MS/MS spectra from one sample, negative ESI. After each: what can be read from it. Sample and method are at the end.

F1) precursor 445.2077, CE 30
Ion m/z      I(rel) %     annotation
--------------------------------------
59.0138      100          C2H3O2-
87.0090      23           C3H3O3-
180.2286     16
97.0655      14           C6H9O-
Call: Tentative composition C21H33O10-. This scan alone may not settle the call. Confidence 0.88. The spectrum may be mixed. tR 715 s.

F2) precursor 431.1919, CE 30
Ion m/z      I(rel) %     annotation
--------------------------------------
59.0138      100          C2H3O2-
57.0346      33           C3H5O-
87.0089      32           C3H3O3-
231.2667     18
354.3145     17
84.9147      16
Call: Tentative composition C20H31O10-. Confidence 0.62. The spectrum may be mixed. tR 715 s.

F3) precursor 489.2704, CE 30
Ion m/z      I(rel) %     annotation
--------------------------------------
59.0139      100          C2H3O2-
87.0089      36           C3H3O3-
345.8179     29
198.2444     27
226.8846     27
Call: Composition C24H41O10-; not identified further. This scan alone may not settle the call. Confidence 0.93. The spectrum may be mixed. tR 715 s.

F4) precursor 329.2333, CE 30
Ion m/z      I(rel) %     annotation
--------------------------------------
59.0138      100          C2H3O2-
143.0718     25           C7H11O3-
329.2295     20           C18H33O5- precursor
55.0031      16
68.0870      16
66.9746      15
Call: Tentative composition C18H33O5-. Confidence 0.64. The spectrum may be mixed. tR 715 s.

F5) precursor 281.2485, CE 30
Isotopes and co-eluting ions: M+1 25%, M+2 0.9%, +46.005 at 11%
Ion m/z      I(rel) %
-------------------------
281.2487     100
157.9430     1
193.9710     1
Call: Tentative composition C18H33O2-. This scan alone may not settle the call. tR 716 s.

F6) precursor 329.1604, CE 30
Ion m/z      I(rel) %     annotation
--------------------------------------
59.0138      100          C2H3O2-
329.1618     55           C16H25O7- precursor
87.0090      49           C3H3O3-
143.0717     35           C7H11O3-
311.2220     32
Call: Tentative composition C16H25O7-. This scan alone may not settle the call. Confidence 0.89. The spectrum may be mixed. tR 716 s.

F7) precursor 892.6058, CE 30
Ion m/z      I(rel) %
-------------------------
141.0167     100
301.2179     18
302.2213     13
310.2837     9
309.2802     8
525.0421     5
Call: Tentative composition C50H87NO10P-. Some main peaks are unassigned, so the spectrum may be mixed. tR 716 s.

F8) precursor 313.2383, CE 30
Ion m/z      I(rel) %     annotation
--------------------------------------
59.0139      100          C2H3O2-
313.2392     54           C18H33O4- precursor
91.0223      29
87.0089      24           C3H3O3-
255.1966     17           C15H27O3- (loss of C3H6O)
68.9146      15
142.1425     14
Call: Tentative composition C18H33O4-. Confidence 0.87. The spectrum may be mixed. tR 717 s.

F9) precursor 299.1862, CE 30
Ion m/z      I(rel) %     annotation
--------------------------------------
299.1879     100          C16H27O5- precursor
59.0139      99           C2H3O2-
87.0088      31           C3H3O3-
Call: Tentative composition C16H27O5-. Confidence 0.89. The spectrum may be mixed. tR 717 s.

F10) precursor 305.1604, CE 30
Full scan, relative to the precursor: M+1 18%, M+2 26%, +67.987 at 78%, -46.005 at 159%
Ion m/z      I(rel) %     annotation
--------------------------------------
59.0138      100          C2H3O2-
113.0608     29           C6H9O2-
57.0343      18           C3H5O-
59.0895      15
124.0191     15
59.0222      14
Call: Tentative composition C14H25O7-. Confidence 0.57. tR 717 s.

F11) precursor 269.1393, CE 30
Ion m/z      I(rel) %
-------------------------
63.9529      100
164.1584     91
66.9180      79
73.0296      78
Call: Tentative composition C14H21O5-. This scan alone may not settle the call. The spectrum may be mixed. tR 717 s.

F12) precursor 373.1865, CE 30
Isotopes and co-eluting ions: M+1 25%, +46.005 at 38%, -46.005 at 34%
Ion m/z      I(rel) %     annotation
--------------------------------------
59.0138      100          C2H3O2-
87.0086      38           C3H3O3-
87.0455      17           C4H7O2-
171.8636     16
231.0565     15
284.8070     15
Call: Tentative composition C18H29O8-. Confidence 0.72. tR 718 s.

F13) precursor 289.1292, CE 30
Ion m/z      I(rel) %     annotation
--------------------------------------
59.0138      100          C2H3O2-
228.9757     12
57.0345      12           C3H5O-
99.0450      11           C5H7O2-
60.0171      11
204.9746     10
289.1319     9            C13H21O7- precursor
97.0661      8            C6H9O-
95.0502      8            C6H7O-
234.7980     7
213.2127     7
Call: Composition C13H21O7-; not identified further. This scan alone may not settle the call. Confidence 0.94. The spectrum may be mixed. tR 718 s.

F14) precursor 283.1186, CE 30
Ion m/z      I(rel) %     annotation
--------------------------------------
83.0502      100          C5H7O-
239.1638     64
148.1198     55
57.0348      52           C3H5O-
Call: Composition C14H19O6-; not identified further. This scan alone may not settle the call. Confidence 0.97. The spectrum may be mixed. tR 718 s.

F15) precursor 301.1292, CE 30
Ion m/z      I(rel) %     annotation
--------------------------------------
59.0138      100          C2H3O2-
87.0085      22           C3H3O3-
99.0382      21
277.3067     18
80.9794      17
94.1229      16
293.9969     16
Call: Composition C14H21O7-; not identified further. This scan alone may not settle the call. Confidence 0.96. The spectrum may be mixed. tR 718 s.

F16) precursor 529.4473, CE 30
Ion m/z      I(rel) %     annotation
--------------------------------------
59.0139      100          C2H3O2-
159.1280     26
241.0047     23
95.9025      23
Call: Tentative composition C31H61O6-. This scan alone may not settle the call. Confidence 0.71. The spectrum may be mixed. tR 718 s.

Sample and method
Mass spectrometer: Thermo Orbitrap ID-X Tribrid
Run type: pooled QC
Method: negative mode lipidomics, C18
This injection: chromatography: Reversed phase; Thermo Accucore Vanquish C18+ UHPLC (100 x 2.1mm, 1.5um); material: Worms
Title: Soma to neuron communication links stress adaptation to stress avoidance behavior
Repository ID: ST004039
